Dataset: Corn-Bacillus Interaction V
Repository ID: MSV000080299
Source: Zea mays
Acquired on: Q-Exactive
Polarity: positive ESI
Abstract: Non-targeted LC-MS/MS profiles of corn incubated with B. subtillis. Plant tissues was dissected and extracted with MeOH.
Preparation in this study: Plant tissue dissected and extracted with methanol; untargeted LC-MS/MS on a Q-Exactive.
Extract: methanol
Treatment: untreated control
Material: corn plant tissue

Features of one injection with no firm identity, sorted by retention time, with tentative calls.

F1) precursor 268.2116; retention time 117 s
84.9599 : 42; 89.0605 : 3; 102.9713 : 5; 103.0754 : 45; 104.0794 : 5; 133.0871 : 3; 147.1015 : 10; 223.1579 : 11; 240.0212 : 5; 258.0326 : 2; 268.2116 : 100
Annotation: Tentative composition C12H30NO5+. This scan alone may not settle the call.

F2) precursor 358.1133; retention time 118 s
150.0550 : 21 = C8H8NO2+; 178.0499 : 100 = C9H8NO3+; 179.0533 : 12; 196.0605 : 7 = C9H10NO4+
Annotation: Likely HMBOA + O-Hex, COc1ccc2c(c1)OC(OC1OC(CO)C(O)C(O)C1O)C(=O)N2 or a close isomer (C15H19NO9, [M+H]+). Estimated probability 0.75.
Chance of each structure for C15H19NO9 [M+H]+: HMBOA + O-Hex, COc1ccc2c(c1)OC(OC1OC(CO)C(O)C(O)C1O)C(=O)N2 0.75; COc1ccc2c(c1)OC(C1OC(CO)C(O)C(O)C1O)C(=O)N2O 0.03; other 0.22

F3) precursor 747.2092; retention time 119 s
95.0491 : 3; 110.0600 : 5 = C6H8NO+; 123.0440 : 4 = C7H7O2+; 138.0550 : 4 = C7H8NO2+; 166.0499 : 92 = C8H8NO3+; 167.0534 : 8; 194.0448 : 100 = C9H8NO4+; 195.0483 : 11; 212.0554 : 35 = C9H10NO5+; 213.0588 : 4
Annotation: Tentative composition C30H39N2O20+. Likely class: Organooxygen compounds. Estimated probability 0.88.
Chance of each structure for C15H19NO10 [2M+H]+: DIMBOA + O-Hex, COc1ccc2c(c1)OC(OC1OC(CO)C(O)C(O)C1O)C(=O)N2O 0.30; other 0.70

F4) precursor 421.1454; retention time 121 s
137.0472 : 6; 153.0544 : 7 = C8H9O3+; 181.0370 : 14 = C8H7NO4+•; 196.0605 : 67 = C9H10NO4+; 197.0639 : 8; 224.0555 : 100 = C10H10NO5+; 225.0592 : 15; 242.0659 : 16 = C10H12NO6+
Annotation: Likely COc1ccc2c(c1OC)OC(OC1OC(CO)C(O)C(O)C1O)C(=O)N2O or a close isomer (C16H21NO11, [M+NH4]+). Likely class: Organooxygen compounds. Estimated probability 0.72.
Chance of each structure for C16H21NO11 [M+NH4]+: COc1ccc2c(c1OC)OC(OC1OC(CO)C(O)C(O)C1O)C(=O)N2O 0.72; other 0.28

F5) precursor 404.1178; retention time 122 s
123.0441 : 4; 125.0598 : 4; 137.0473 : 13 = C7H7NO2+•; 153.0544 : 10 = C8H9O3+; 164.0342 : 3; 166.0136 : 3; 168.0655 : 4; 177.0547 : 3; 178.0589 : 3; 179.0579 : 6; 181.0369 : 21 = C8H7NO4+•; 196.0605 : 76 = C9H10NO4+; 197.0639 : 9; 207.0657 : 8 = C11H11O4+; 224.0555 : 100 = C10H10NO5+; 225.0589 : 14; 242.0658 : 4
Annotation: [M+H]+ of C16H21NO11; a weak lead is COc1ccc2c(c1OC)OC(OC1OC(CO)C(O)C(O)C1O)C(=O)N2O or something close to it. Likely class: Organooxygen compounds. Estimated probability 0.58.
Chance of each structure for C16H21NO11 [M+H]+: COc1ccc2c(c1OC)OC(OC1OC(CO)C(O)C(O)C1O)C(=O)N2O 0.58; COc1cc2c(cc1OC)N(O)C(=O)C(OC1OC(CO)C(O)C(O)C1O)O2 (in silico) 0.03; other 0.39

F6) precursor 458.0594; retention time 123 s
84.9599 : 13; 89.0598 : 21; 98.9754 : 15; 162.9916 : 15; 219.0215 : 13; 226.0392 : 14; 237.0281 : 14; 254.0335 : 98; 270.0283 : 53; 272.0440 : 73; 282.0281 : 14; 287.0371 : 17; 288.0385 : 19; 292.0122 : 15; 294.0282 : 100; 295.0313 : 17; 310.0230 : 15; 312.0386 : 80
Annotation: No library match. Formula candidates: C12H21NNaO14S+ 0.14. Precursor loses C6H8O6 to 282.0281. Low-mass fragments fit 89.0598 C4H9O2+. Often a marker: 89.0598 (polyethylene glycol unit); isomers are possible.

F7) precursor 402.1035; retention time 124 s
117.0336 : 3; 145.0285 : 28 = C9H5O2+; 146.0318 : 3; 177.0547 : 100 = C10H9O3+; 178.0582 : 13; 196.0605 : 12 = C9H10NO4+; 224.0555 : 15 = C10H10NO5+
Annotation: Likely formula C16H16O11 ([M+NH4]+, ion C16H20NO11+). Estimated probability 0.86.
Chance of each structure for C16H16O11 [M+NH4]+: 2-Feruloylhydroxycitric acid, COc1cc(C=CC(=O)OC(C(=O)O)C(O)(CC(=O)O)C(=O)O)ccc1O 0.30; other 0.70

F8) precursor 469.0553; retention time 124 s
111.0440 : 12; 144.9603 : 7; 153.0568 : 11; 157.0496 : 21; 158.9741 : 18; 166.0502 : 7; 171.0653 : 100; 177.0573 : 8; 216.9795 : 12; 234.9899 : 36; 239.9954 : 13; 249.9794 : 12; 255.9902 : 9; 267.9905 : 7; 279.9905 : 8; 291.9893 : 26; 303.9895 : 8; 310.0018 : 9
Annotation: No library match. Formula candidates: C18H17N2O11S+ 0.18.

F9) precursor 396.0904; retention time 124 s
161.0447 : 4 = C6H9O5+; 169.0479 : 3; 185.0194 : 3; 185.0421 : 100 = C6H10NaO5+; 186.0455 : 7; 203.0526 : 17 = C6H12NaO6+; 231.0476 : 40 = C7H12NaO7+; 232.0508 : 4; 379.0869 : 4; 396.0902 : 12 = precursor
Annotation: Likely DIMBOA + O-Hex, COc1ccc2c(c1)OC(OC1OC(CO)C(O)C(O)C1O)C(=O)N2O or a close isomer (C15H19NO10, [M+Na]+). Estimated probability 0.85.
Chance of each structure for C15H19NO10 [M+Na]+: DIMBOA + O-Hex, COc1ccc2c(c1)OC(OC1OC(CO)C(O)C(O)C1O)C(=O)N2O 0.85; other 0.15

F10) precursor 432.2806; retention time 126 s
87.0442 : 6 = C4H7O2+; 89.0598 : 100 = C4H9O2+; 90.0630 : 4; 133.0860 : 72 = C6H13O3+; 134.0893 : 6; 177.1122 : 21 = C8H17O4+; 221.1385 : 3; 415.2540 : 18 = C18H39O10+; 416.2580 : 5
Annotation: [M+NH4]+ of C18H38O10, probably Nonaethylene glycol, OCCOCCOCCOCCOCCOCCOCCOCCOCCO. Likely class: Organooxygen compounds. Estimated probability 0.87.
Chance of each structure for C18H38O10 [M+NH4]+: Nonaethylene glycol, OCCOCCOCCOCCOCCOCCOCCOCCOCCO 0.87; other 0.13

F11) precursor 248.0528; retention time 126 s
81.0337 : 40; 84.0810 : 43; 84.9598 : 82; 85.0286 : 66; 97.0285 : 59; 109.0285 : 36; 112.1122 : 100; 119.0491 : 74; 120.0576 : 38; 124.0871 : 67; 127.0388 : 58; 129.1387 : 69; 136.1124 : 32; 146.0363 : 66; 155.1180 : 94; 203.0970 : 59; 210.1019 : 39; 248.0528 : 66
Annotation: Tentative composition C10H11NNaO5+. This scan alone may not settle the call. Some main peaks are unassigned, so the spectrum may be mixed.

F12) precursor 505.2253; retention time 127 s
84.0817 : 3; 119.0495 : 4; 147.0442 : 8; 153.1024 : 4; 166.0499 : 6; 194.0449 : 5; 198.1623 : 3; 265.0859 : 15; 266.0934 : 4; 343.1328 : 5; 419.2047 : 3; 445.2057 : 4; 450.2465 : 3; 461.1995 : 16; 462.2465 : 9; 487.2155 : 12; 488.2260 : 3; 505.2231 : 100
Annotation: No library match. No formula scored well. Precursor loses H2O to 487.2155, C2H4O2 to 445.2057. Low-mass fragments fit 153.1024 C8H13N2O+, 84.0817 C5H10N+. Often a marker: 84.0817 (lysine or pipecolate immonium); isomers are possible.

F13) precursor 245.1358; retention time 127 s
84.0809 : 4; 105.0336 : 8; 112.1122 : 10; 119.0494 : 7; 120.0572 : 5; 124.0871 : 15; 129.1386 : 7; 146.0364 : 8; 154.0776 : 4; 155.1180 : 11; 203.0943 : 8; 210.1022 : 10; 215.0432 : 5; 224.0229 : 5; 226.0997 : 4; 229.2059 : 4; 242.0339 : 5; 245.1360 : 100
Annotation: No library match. No formula scored well. Low-mass fragments fit 155.1180 C8H15N2O+, 129.1386 C7H17N2+, 112.1122 C7H14N+, 84.0809 C5H10N+. Often a marker: 84.0809 (lysine or pipecolate immonium); isomers are possible.

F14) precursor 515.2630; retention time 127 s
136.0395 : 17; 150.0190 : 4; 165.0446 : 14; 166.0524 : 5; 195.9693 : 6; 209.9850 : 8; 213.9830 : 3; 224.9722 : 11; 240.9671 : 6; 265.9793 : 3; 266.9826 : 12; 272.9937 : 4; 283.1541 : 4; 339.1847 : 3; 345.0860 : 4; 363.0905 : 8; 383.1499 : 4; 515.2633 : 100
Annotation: The ion is C28H36N4NaO4+. This ion alone may not settle the call.

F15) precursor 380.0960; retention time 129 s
95.0105 : 24 = C3H4NaO2+; 96.0183 : 29; 97.0272 : 26; 113.0211 : 32 = C3H6NaO3+; 125.0211 : 25 = C4H6NaO3+; 127.0385 : 28 = C6H7O3+; 128.0446 : 15; 141.0523 : 28 = C5H10NaO3+; 157.0474 : 34 = C5H10NaO4+; 169.0473 : 46 = C6H10NaO4+; 170.0216 : 17 = C8H5NNaO2+; 185.0423 : 25 = C6H10NaO5+; 186.0498 : 21; 201.0373 : 15 = C6H10NaO6+; 218.0415 : 20 = C9H9NNaO4+; 337.0891 : 19 = C14H18NaO8+; 349.0773 : 61 = C14H16NNaO8+•; 380.0956 : 100 = precursor
Annotation: Likely formula C15H19NO9 ([M+Na]+, ion C15H19NNaO9+). Estimated probability 0.81.
Chance of each structure for C15H19NO9 [M+Na]+: CON1C(=O)C(OC2OC(CO)C(O)C(O)C2O)Oc2ccccc21 0.45; other 0.55

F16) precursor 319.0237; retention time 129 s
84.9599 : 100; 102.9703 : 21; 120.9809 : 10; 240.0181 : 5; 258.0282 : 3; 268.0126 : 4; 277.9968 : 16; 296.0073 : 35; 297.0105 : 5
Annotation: Probably not a sample metabolite as such: calcium adduct ion, CaC12H11N2O6+. Estimated probability 0.58.

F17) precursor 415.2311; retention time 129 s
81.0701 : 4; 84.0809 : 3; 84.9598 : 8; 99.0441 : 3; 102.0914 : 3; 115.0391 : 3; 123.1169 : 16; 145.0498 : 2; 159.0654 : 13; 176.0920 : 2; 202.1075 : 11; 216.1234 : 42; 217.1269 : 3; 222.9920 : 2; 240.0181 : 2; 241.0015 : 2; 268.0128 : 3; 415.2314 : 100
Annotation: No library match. No formula scored well. Low-mass fragments fit 123.1169 C9H15+, 115.0391 C5H7O3+, 102.0914 C5H12NO+, 99.0441 C5H7O2+, 84.0809 C5H10N+, 81.0701 C6H9+.

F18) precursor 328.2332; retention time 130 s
85.0295 : 3; 89.0599 : 20 = C4H9O2+; 103.0755 : 100 = C5H11O2+; 104.0789 : 6; 133.0861 : 9 = C6H13O3+; 147.1017 : 44 = C7H15O3+; 177.1149 : 6; 267.1800 : 19 = C12H27O6+; 268.1890 : 3; 285.1897 : 7; 310.1709 : 3
Annotation: [M+NH4]+ of C14H30O7; a weak lead is COCCOCCOCCOCCOCCOCCOC or something close to it. Likely class: Organooxygen compounds. Estimated probability 0.50.
Chance of each structure for C14H30O7 [M+NH4]+: COCCOCCOCCOCCOCCOCCOC 0.32; COCCOCCOCCOCCCOCCOCCO 0.06; OCCOCCOCCCOCCCOCCOCCO 0.05; other 0.57

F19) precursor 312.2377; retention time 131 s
84.9605 : 2; 85.0292 : 2 = C4H5O2+; 89.0606 : 4 = C4H9O2+; 103.0754 : 32 = C5H11O2+; 104.0795 : 3; 133.0876 : 2; 147.1019 : 16 = C7H15O3+; 232.0807 : 1; 240.0203 : 2; 248.9023 : 2; 266.9150 : 3; 267.1812 : 7 = C12H27O6+; 268.0126 : 6; 280.1948 : 2; 285.1930 : 3; 286.0278 : 3; 296.1336 : 4; 312.2384 : 100 = precursor
Annotation: Tentative composition C14H34NO6+. This spectrum alone may not be enough to confirm it. Estimated probability 0.54.

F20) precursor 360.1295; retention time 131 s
81.0337 : 14 = C5H5O+; 85.0286 : 82 = C4H5O2+; 87.0078 : 17 = C3H3O3+; 97.0285 : 54 = C5H5O2+; 99.0441 : 18 = C5H7O2+; 105.0183 : 41 = C3H5O4+; 108.0444 : 11; 109.0285 : 33 = C6H5O2+; 126.0551 : 5; 127.0390 : 100 = C6H7O3+; 128.0424 : 8; 129.0183 : 5 = C5H5O4+; 145.0496 : 59 = C6H9O4+; 145.1013 : 68 = C11H13+; 146.1046 : 10; 159.0289 : 33 = C6H7O5+; 163.1118 : 9 = C11H15O+; 231.0501 : 17 = C9H11O7+
Annotation: Likely O=C(O)CC(=O)OCC1OC(Oc2ccccc2)C(O)C(O)C1O or a close isomer (C15H18O9, [M+NH4]+). Estimated probability 0.72.
Chance of each structure for C15H18O9 [M+NH4]+: O=C(O)CC(=O)OCC1OC(Oc2ccccc2)C(O)C(O)C1O 0.72; other 0.28

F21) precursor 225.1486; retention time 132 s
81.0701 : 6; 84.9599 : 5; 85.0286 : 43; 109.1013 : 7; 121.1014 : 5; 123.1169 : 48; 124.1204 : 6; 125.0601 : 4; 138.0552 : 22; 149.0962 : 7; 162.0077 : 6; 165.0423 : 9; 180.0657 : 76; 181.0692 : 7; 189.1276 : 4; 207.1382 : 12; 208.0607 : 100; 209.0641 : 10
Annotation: Likely formula C13H20O3 ([M+H]+, ion C13H21O3+). Some main peaks are unassigned, so the spectrum may be mixed.

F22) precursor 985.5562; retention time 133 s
98.0966 : 3; 155.1180 : 8 = C8H15N2O+; 229.2027 : 5 = C11H25N4O+; 251.0710 : 4; 265.0859 : 11; 450.2391 : 3; 464.2556 : 4; 493.2811 : 100; 494.2844 : 34; 495.2861 : 4
Annotation: Tentative composition C56H73N8O8+. Estimated probability 0.62.

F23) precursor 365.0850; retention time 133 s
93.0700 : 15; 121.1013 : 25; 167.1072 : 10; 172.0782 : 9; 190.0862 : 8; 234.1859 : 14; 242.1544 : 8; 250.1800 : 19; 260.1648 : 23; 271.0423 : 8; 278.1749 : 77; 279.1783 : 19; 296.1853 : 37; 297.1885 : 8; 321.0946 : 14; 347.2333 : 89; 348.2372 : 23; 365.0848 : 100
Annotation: The ion is C15H18NaO9+. This scan alone may not settle the call.

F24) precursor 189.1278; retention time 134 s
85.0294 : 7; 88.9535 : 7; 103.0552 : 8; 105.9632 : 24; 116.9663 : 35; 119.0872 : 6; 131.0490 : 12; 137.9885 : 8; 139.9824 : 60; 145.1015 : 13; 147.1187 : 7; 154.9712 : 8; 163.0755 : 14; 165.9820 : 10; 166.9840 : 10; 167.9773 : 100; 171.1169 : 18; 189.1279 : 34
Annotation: Tentative composition C13H17O+. Possibly formed in the source. Some main peaks are unassigned, so the spectrum may be mixed.

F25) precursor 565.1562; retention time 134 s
295.0595 : 50 = C17H11O5+; 307.0597 : 36 = C18H11O5+; 325.0705 : 68 = C18H13O6+; 337.0705 : 44 = C19H13O6+; 349.0710 : 52; 361.0704 : 22; 379.0815 : 100; 380.0853 : 26; 391.0815 : 62; 397.0920 : 32 = C21H17O8+; 409.0920 : 76; 410.0956 : 21; 427.1030 : 73 = C22H19O9+; 428.1067 : 22; 433.0919 : 23 = C24H17O8+; 481.1131 : 32 = C25H21O10+; 511.1234 : 43 = C26H23O11+; 529.1343 : 27 = C26H25O12+
Annotation: The ion is C26H29O14+. Likely class: Flavonoids. Estimated probability 1.00.
